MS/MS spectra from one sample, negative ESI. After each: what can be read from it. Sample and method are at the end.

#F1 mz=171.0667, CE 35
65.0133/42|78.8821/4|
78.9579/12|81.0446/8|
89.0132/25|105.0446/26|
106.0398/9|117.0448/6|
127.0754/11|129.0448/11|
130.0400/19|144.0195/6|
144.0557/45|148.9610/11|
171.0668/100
Ion formula probably C9H7N4-. This spectrum alone may not be enough to confirm it. Elutes at 15.9 min.

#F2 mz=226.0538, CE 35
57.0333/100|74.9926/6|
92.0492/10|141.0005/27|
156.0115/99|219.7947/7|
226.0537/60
Composition C10H12NO3S-; not identified further. Elutes at 16.0 min.

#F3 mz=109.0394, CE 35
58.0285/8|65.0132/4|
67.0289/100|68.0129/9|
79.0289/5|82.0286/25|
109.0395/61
Mass differences fit HCN to 82.0286, C2H2O to 67.0289. Elutes at 16.1 min.

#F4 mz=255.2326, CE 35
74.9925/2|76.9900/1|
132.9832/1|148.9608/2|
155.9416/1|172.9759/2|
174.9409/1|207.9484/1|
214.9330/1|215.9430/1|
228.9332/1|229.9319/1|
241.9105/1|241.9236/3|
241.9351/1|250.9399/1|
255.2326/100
Composition C16H31O2-; not identified further. Elutes at 16.1 min.

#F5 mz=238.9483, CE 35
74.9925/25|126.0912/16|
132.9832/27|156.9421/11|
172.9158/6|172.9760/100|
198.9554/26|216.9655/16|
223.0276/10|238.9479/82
Likely inorganic or metal-containing ion. Elutes at 16.1 min.

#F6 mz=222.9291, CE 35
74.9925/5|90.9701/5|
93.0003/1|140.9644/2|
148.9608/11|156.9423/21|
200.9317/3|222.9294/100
Likely inorganic or metal-containing ion. Elutes at 16.2 min.

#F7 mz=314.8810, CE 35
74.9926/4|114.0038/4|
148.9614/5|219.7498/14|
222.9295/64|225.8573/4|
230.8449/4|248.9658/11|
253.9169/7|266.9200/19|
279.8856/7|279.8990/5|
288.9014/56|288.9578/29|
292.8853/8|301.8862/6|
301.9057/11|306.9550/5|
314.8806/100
Likely inorganic or metal-containing ion. Elutes at 16.2 min.

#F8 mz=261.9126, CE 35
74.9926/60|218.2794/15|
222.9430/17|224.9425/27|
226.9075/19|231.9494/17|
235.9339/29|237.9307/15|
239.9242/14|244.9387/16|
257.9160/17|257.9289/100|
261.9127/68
Likely inorganic or metal-containing ion. Elutes at 16.2 min.

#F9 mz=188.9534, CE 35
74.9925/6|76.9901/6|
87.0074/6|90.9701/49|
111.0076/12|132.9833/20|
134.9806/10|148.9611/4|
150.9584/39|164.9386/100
Likely inorganic or metal-containing ion. A better scan would help confirm this. Elutes at 16.3 min.

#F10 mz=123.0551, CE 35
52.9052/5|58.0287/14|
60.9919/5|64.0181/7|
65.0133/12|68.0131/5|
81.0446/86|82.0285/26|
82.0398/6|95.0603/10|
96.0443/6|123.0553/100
Mass differences fit CO to 95.0603, C2H2O to 81.0446. Elutes at 16.4 min.

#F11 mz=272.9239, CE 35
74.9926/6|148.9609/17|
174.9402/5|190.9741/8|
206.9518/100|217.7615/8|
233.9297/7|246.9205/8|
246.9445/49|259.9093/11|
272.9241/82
Likely inorganic or metal-containing ion. Elutes at 16.4 min.

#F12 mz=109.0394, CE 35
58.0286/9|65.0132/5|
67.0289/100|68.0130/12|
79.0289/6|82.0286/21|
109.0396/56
Mass differences fit HCN to 82.0286, C2H2O to 67.0289. Elutes at 16.4 min.

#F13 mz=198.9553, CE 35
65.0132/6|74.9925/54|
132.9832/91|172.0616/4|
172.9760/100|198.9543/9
Likely inorganic or metal-containing ion. Elutes at 16.5 min.

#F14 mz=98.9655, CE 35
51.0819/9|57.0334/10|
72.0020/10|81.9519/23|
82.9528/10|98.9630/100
Likely inorganic or metal-containing ion. A better scan would help confirm this. Elutes at 16.5 min.

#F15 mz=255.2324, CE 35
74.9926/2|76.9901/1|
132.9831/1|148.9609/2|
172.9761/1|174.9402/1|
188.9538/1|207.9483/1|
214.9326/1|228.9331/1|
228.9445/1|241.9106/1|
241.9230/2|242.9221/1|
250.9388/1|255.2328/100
Ion formula probably C16H31O2-. Elutes at 16.5 min.

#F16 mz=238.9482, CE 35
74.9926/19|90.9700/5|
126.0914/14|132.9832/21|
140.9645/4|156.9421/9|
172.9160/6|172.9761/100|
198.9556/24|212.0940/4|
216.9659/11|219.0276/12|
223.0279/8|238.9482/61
Likely inorganic or metal-containing ion. Elutes at 16.6 min.

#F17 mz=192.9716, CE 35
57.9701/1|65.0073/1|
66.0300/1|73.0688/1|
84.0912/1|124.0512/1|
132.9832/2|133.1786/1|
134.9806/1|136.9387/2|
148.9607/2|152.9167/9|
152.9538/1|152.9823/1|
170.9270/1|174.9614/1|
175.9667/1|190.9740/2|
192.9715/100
Likely inorganic or metal-containing ion. Elutes at 16.6 min.

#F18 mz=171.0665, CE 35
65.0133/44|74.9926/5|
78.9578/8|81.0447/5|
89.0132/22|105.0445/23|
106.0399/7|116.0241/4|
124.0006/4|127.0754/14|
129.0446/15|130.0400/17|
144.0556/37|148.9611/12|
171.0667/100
Ion formula probably C9H7N4-. This spectrum alone may not be enough to confirm it. Elutes at 16.6 min.

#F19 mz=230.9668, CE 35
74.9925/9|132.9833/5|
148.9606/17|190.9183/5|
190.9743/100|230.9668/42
Likely inorganic or metal-containing ion. Elutes at 16.6 min.

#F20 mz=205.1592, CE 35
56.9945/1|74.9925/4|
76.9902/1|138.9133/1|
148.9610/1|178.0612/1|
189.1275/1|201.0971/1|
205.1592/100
Ion formula probably C14H21O-. Elutes at 16.8 min.

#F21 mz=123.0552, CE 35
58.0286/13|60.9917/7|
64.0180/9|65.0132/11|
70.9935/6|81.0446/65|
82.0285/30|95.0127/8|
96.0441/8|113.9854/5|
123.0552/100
Mass differences fit HCN to 96.0441, C2H2O to 81.0446. Elutes at 16.8 min.

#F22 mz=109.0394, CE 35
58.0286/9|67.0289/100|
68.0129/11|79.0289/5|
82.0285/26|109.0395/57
Mass differences fit HCN to 82.0285, C2H2O to 67.0289. Elutes at 16.8 min.

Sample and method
Mass spectrometer: Q Exactive
Preparation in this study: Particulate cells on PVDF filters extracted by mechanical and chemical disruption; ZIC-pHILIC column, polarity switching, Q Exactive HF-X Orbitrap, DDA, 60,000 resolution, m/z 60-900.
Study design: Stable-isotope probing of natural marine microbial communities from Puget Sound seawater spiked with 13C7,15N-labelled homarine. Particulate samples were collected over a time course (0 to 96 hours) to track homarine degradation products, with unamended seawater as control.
This injection: latitude and longitude as deposited: 48.15 N, 123.01 W; setting: Puget Sound seawater, 8 m depth, summer; treatment: 13C7,15N-labelled homarine; method: HILIC negative mode DDA; material: marine particulate matter on filter; time: 24 hours; dose: 90 nM
Title: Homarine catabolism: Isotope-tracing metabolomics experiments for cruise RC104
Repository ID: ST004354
